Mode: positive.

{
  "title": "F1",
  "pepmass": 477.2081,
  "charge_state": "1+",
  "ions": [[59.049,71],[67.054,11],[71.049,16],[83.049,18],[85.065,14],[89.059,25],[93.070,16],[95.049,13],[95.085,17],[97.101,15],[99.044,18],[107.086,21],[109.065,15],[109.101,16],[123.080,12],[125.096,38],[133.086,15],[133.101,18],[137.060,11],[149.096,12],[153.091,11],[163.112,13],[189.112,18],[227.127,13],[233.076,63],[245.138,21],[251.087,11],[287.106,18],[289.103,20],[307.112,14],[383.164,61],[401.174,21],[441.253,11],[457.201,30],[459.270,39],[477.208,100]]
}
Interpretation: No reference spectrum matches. Formula: undetermined. Precursor loses HF to 457.201. Fragments with one fitting formula: 163.112 C11H15O+, 153.091 C9H13O2+, 149.096 C10H13O+, 137.060 C8H9O2+, 133.101 C10H13+, 133.086 C6H13O3+, 125.096 C8H13O+, 123.080 C8H11O+, 109.101 C8H13+, 109.065 C7H9O+, 107.086 C8H11+, 99.044 C5H7O2+, 97.101 C7H13+, 95.085 C7H11+, 95.049 C6H7O+, 93.070 C7H9+, 89.059 C4H9O2+, 85.065 C5H9O+, 83.049 C5H7O+, 71.049 C4H7O+, 67.054 C5H7+, 59.049 C3H7O+. Often a marker: 133.086 (polyethylene glycol unit), 89.059 (polyethylene glycol unit); isomers are possible. tR 4.9 min.

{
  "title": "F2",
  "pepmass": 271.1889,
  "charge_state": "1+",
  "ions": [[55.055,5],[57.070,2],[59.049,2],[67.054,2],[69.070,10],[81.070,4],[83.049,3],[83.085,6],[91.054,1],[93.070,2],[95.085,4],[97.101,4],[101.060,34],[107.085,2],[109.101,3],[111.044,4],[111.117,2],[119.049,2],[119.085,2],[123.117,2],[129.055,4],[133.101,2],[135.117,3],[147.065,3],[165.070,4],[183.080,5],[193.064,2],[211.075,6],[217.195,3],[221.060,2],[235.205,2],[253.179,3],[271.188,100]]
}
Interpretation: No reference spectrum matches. Formula: undetermined. Fragments with one fitting formula: 147.065 C6H11O4+, 135.117 C10H15+, 129.055 C6H9O3+, 111.044 C6H7O2+, 109.101 C8H13+, 107.085 C8H11+, 101.060 C5H9O2+, 97.101 C7H13+, 95.085 C7H11+, 93.070 C7H9+, 83.085 C6H11+, 83.049 C5H7O+, 81.070 C6H9+, 69.070 C5H9+, 59.049 C3H7O+, 57.070 C4H9+, 55.055 C4H7+. tR 4.9 min.

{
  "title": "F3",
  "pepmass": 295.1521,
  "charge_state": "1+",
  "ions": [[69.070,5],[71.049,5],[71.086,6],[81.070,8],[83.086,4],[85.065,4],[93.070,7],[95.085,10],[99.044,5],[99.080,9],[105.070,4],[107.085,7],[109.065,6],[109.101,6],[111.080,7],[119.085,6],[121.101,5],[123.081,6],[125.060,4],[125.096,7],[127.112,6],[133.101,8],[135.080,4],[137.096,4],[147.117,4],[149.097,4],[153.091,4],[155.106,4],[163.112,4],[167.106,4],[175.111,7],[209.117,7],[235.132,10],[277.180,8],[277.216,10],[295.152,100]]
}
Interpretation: Tentative composition C14H24NaO5+. This ion alone may not settle the call. (p = 0.85). tR 4.7 min.
Peak assignments: 69.070 C5H9+; 71.049 C4H7O+; 71.086 C5H11+; 81.070 C6H9+; 83.086 C6H11+; 85.065 C5H9O+; 93.070 C7H9+; 95.085 C7H11+; 99.044 C5H7O2+; 99.080 C6H11O+; 105.070 C8H9+; 107.085 C8H11+; 109.065 C7H9O+; 109.101 C8H13+; 111.080 C7H11O+; 119.085 C9H11+; 121.101 C9H13+; 123.081 C8H11O+; 125.060 C7H9O2+; 125.096 C8H13O+; 127.112 C8H15O+; 133.101 C10H13+; 135.080 C9H11O+; 137.096 C9H13O+; 147.117 C11H15+; 149.097 C10H13O+; 153.091 C9H13O2+; 155.106 C9H15O2+; 163.112 C11H15O+; 167.106 C10H15O2+; 175.111 C12H15O+; 209.117 C12H17O3+ loss of C2H7NaO2; 235.132 C14H19O3+ loss of H5NaO2; 295.152 precursor

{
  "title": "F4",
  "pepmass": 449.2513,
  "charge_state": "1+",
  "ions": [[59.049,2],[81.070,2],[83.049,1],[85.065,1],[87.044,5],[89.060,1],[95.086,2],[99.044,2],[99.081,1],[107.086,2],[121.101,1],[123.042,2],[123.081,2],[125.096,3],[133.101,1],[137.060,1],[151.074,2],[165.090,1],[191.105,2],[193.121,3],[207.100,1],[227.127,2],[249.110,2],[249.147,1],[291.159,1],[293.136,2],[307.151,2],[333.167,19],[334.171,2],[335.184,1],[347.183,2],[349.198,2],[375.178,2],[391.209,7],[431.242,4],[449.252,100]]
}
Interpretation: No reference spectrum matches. Tentative formulas, best first: C23H38NaO7+ 0.41. Precursor loses H2O to 431.242. Fragments with one fitting formula: 137.060 C8H9O2+, 133.101 C10H13+, 125.096 C8H13O+, 123.081 C8H11O+, 121.101 C9H13+, 107.086 C8H11+, 99.081 C6H11O+, 99.044 C5H7O2+, 95.086 C7H11+, 89.060 C4H9O2+, 87.044 C4H7O2+, 85.065 C5H9O+, 83.049 C5H7O+, 81.070 C6H9+, 59.049 C3H7O+. tR 4.7 min.

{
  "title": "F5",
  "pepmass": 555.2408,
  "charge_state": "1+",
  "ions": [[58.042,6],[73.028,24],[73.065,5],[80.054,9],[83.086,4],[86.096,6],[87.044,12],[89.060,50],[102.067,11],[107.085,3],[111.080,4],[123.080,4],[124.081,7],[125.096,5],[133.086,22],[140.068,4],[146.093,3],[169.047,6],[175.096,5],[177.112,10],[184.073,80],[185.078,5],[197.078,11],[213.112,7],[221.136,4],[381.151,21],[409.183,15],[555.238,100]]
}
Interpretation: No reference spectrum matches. Tentative formulas, best first: C25H40NaO12+ 0.46. Precursor loses C6H10O4 to 409.183. Fragments with one fitting formula: 133.086 C6H13O3+, 125.096 C8H13O+, 89.060 C4H9O2+, 87.044 C4H7O2+, 86.096 C5H12N+, 83.086 C6H11+, 73.065 C4H9O+, 73.028 C3H5O2+. Often a marker: 133.086 (polyethylene glycol unit), 89.060 (polyethylene glycol unit); isomers are possible. tR 4.9 min.

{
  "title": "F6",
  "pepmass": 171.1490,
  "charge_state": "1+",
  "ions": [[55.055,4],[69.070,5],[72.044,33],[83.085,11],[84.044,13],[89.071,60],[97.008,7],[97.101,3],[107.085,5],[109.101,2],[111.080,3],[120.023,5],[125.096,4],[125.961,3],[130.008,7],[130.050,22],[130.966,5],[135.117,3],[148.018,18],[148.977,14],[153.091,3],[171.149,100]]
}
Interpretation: Ion C9H19N2O+, likely [M+H]+ of C9H18N2O; structure open. (p = 0.90). tR 4.8 min.
Candidates for C9H18N2O [M+H]+, with the chance of each: 14% 3-Cyclohexyl-1,1-dimethylurea, CN(C)C(=O)NC1CCCCC1; 86% none of these
Peak assignments: 55.055 C4H7+; 69.070 C5H9+; 72.044 C3H6NO+ loss of C6H13N; 83.085 C6H11+ loss of C3H8N2O; 84.044 C4H6NO+ loss of C5H13N; 89.071 C3H9N2O+ loss of C6H10; 97.101 C7H13+ loss of C2H6N2O; 107.085 C8H11+ loss of CH8N2O; 109.101 C8H13+ loss of CH6N2O; 111.080 C7H11O+ loss of C2H8N2; 125.096 C8H13O+ loss of CH6N2; 171.149 precursor

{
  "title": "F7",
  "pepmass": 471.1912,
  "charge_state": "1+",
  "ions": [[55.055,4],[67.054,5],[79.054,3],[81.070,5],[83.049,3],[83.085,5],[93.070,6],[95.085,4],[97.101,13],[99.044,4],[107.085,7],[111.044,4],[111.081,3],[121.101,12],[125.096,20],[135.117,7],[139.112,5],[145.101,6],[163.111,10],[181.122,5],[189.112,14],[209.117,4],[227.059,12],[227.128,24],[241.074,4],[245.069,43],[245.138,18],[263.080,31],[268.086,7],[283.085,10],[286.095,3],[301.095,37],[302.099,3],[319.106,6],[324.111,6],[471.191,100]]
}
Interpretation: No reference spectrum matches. Formula: undetermined. Fragments with one fitting formula: 163.111 C11H15O+, 145.101 C11H13+, 139.112 C9H15O+, 135.117 C10H15+, 125.096 C8H13O+, 121.101 C9H13+, 111.081 C7H11O+, 111.044 C6H7O2+, 107.085 C8H11+, 99.044 C5H7O2+, 97.101 C7H13+, 95.085 C7H11+, 93.070 C7H9+, 83.085 C6H11+, 83.049 C5H7O+, 81.070 C6H9+, 79.054 C6H7+, 67.054 C5H7+, 55.055 C4H7+. tR 4.8 min.

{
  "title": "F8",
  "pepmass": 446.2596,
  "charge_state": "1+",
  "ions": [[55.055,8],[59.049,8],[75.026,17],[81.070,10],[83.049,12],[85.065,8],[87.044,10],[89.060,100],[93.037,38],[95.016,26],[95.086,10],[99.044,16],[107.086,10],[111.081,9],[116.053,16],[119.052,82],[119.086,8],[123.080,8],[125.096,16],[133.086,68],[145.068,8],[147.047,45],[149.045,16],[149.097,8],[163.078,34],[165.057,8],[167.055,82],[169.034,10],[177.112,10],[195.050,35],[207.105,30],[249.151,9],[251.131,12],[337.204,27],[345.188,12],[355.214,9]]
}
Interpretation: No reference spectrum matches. Formula: undetermined. Fragments with one fitting formula: 133.086 C6H13O3+, 125.096 C8H13O+, 123.080 C8H11O+, 119.086 C9H11+, 111.081 C7H11O+, 107.086 C8H11+, 99.044 C5H7O2+, 95.086 C7H11+, 89.060 C4H9O2+, 87.044 C4H7O2+, 85.065 C5H9O+, 83.049 C5H7O+, 81.070 C6H9+, 59.049 C3H7O+, 55.055 C4H7+. Often a marker: 133.086 (polyethylene glycol unit), 89.060 (polyethylene glycol unit); isomers are possible. tR 4.9 min.

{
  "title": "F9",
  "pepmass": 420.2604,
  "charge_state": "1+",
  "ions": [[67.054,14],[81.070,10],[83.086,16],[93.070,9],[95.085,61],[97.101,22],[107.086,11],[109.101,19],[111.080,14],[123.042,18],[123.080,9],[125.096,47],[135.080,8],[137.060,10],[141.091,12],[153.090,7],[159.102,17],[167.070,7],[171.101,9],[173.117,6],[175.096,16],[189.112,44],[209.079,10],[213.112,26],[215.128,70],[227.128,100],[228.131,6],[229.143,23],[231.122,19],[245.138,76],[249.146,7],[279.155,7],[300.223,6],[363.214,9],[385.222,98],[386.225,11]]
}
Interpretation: Tentative composition C20H38NO8+. tR 4.8 min.
Peak assignments: 67.054 C5H7+; 81.070 C6H9+; 83.086 C6H11+; 93.070 C7H9+; 95.085 C7H11+; 97.101 C7H13+; 107.086 C8H11+; 109.101 C8H13+; 111.080 C7H11O+; 123.080 C8H11O+; 125.096 C8H13O+; 135.080 C9H11O+; 137.060 C8H9O2+; 141.091 C8H13O2+; 153.090 C9H13O2+; 159.102 C8H15O3+; 167.070 C9H11O3+; 171.101 C9H15O3+; 173.117 C9H17O3+; 175.096 C8H15O4+; 189.112 C9H17O4+; 213.112 C11H17O4+; 215.128 C11H19O4+; 227.128 C12H19O4+; 229.143 C12H21O4+; 231.122 C11H19O5+; 245.138 C12H21O5+; 385.222 C20H33O7+ loss of H2O + NH3

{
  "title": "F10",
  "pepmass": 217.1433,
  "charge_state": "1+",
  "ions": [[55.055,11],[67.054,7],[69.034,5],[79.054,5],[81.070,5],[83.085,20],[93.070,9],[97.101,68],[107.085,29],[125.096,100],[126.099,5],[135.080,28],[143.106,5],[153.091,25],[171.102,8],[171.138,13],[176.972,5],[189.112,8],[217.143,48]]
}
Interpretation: Tentatively azelaic acid monoethyl ester, CCOC(=O)CCCCCCCC(=O)O (C11H20O4, [M+H]+). (p = 0.54). tR 4.8 min.
Candidates for C11H20O4 [M+H]+, with the chance of each: 54% azelaic acid monoethyl ester, CCOC(=O)CCCCCCCC(=O)O; 3% Undecanedioic acid, O=C(O)CCCCCCCCCC(=O)O; 43% none of these
Peak assignments: 55.055 C4H7+; 67.054 C5H7+; 69.034 C4H5O+; 79.054 C6H7+; 81.070 C6H9+; 83.085 C6H11+; 93.070 C7H9+; 97.101 C7H13+; 107.085 C8H11+; 125.096 C8H13O+ loss of C3H8O3; 135.080 C9H11O+ loss of C2H10O3; 143.106 C8H15O2+ loss of C3H6O2; 153.091 C9H13O2+ loss of C2H8O2; 171.102 C9H15O3+ loss of C2H6O; 171.138 C10H19O2+ loss of CH2O2; 189.112 C9H17O4+ loss of C2H4; 217.143 precursor

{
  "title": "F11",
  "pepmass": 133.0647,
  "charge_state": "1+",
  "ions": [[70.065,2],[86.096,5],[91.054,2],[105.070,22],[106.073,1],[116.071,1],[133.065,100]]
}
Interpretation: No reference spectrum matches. Formula: undetermined. Precursor loses CO to 105.070, C2H2O to 91.054. Fragments with one fitting formula: 105.070 C8H9+, 91.054 C7H7+, 86.096 C5H12N+, 70.065 C4H8N+. Often a marker: 86.096 (leucine or isoleucine immonium); isomers are possible. tR 4.9 min.

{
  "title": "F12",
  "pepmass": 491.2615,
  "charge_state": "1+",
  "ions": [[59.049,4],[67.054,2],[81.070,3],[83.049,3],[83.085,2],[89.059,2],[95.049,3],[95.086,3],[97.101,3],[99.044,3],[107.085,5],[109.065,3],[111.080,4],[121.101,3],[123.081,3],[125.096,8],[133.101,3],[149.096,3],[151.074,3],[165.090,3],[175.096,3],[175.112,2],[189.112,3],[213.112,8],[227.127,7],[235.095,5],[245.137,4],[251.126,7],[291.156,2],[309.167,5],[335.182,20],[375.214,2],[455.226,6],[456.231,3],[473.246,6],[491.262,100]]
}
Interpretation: Ion C25H40NaO8+, likely [M+Na]+ of C25H40O8; structure open. This scan alone may not settle the call. (p = 0.72). tR 4.8 min.
Peak assignments: 59.049 C3H7O+; 67.054 C5H7+; 81.070 C6H9+; 83.049 C5H7O+; 83.085 C6H11+; 89.059 C4H9O2+; 95.049 C6H7O+; 95.086 C7H11+; 97.101 C7H13+; 99.044 C5H7O2+; 107.085 C8H11+; 109.065 C7H9O+; 111.080 C7H11O+; 121.101 C9H13+; 123.081 C8H11O+; 125.096 C8H13O+; 133.101 C10H13+; 149.096 C10H13O+; 151.074 C7H12NaO2+; 175.096 C8H15O4+; 175.112 C12H15O+; 189.112 C9H17O4+; 213.112 C11H17O4+; 227.127 C12H19O4+; 235.095 C11H16NaO4+; 245.137 C12H21O5+; 251.126 C12H20NaO4+; 291.156 C15H24NaO4+; 309.167 C15H26NaO5+; 335.182 C17H28NaO5+; 375.214 C20H32NaO5+; 491.262 precursor

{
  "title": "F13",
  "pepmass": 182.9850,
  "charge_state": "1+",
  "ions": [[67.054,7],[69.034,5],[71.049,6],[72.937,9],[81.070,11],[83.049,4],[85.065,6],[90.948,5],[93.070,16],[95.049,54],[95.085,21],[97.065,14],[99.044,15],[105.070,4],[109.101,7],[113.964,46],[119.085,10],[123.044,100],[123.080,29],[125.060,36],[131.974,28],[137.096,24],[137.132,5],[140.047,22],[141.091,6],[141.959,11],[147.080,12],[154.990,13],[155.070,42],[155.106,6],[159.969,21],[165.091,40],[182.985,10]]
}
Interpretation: Reads as iron adduct ion (FeC5H7N2O2+). This scan alone may not settle the call. (p = 0.92). tR 4.8 min.

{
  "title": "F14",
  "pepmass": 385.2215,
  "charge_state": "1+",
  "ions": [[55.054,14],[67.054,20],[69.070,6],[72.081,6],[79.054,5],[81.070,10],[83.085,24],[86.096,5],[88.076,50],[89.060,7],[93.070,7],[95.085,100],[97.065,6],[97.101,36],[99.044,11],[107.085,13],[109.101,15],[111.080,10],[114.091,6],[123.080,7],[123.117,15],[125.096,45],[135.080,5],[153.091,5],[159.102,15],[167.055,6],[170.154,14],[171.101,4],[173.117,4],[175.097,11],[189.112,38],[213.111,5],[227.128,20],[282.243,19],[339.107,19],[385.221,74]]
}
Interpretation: Tentative composition C20H33O7+. This ion alone may not settle the call. (p = 0.87). tR 4.8 min.
Peak assignments: 55.054 C4H7+; 67.054 C5H7+; 69.070 C5H9+; 79.054 C6H7+; 81.070 C6H9+; 83.085 C6H11+; 89.060 C4H9O2+; 93.070 C7H9+; 95.085 C7H11+; 97.065 C6H9O+; 97.101 C7H13+; 99.044 C5H7O2+; 107.085 C8H11+; 109.101 C8H13+; 111.080 C7H11O+; 123.080 C8H11O+; 123.117 C9H15+; 125.096 C8H13O+; 135.080 C9H11O+; 153.091 C9H13O2+; 159.102 C8H15O3+; 167.055 C5H11O6+; 171.101 C9H15O3+; 173.117 C9H17O3+; 175.097 C8H15O4+; 189.112 C9H17O4+; 213.111 C11H17O4+; 227.128 C12H19O4+; 385.221 precursor

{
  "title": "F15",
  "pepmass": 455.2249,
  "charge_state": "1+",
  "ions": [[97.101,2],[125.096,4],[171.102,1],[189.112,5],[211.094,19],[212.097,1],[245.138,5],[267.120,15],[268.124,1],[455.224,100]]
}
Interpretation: Tentative composition C21H36NaO9+. tR 4.7 min.
Peak assignments: 97.101 C7H13+; 125.096 C8H13O+; 171.102 C9H15O3+; 189.112 C9H17O4+; 211.094 C9H16NaO4+; 245.138 C12H21O5+; 267.120 C12H20NaO5+; 455.224 precursor

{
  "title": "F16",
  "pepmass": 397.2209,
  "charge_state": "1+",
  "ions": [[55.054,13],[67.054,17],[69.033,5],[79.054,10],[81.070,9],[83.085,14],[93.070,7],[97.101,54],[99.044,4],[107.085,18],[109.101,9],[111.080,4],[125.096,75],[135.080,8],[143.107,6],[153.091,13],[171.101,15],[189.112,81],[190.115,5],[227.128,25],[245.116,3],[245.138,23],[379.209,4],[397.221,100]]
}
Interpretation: Tentative composition C21H33O7+. This ion alone may not settle the call. (p = 0.62). tR 4.8 min.
Peak assignments: 55.054 C4H7+; 67.054 C5H7+; 69.033 C4H5O+; 79.054 C6H7+; 81.070 C6H9+; 83.085 C6H11+; 93.070 C7H9+; 97.101 C7H13+; 99.044 C5H7O2+; 107.085 C8H11+; 109.101 C8H13+; 111.080 C7H11O+; 125.096 C8H13O+; 135.080 C9H11O+; 143.107 C8H15O2+; 153.091 C9H13O2+; 171.101 C9H15O3+; 189.112 C9H17O4+; 227.128 C12H19O4+; 245.138 C12H21O5+; 397.221 precursor

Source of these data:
Source given for the study: built environment
Instrument: Q Exactive
Method: C18 positive ESI Q Exactive Plus
Extract: 50% ethanol
Setting: research building
Material: metal surface swab
Surface location: freezer_room_doorhandle
Title: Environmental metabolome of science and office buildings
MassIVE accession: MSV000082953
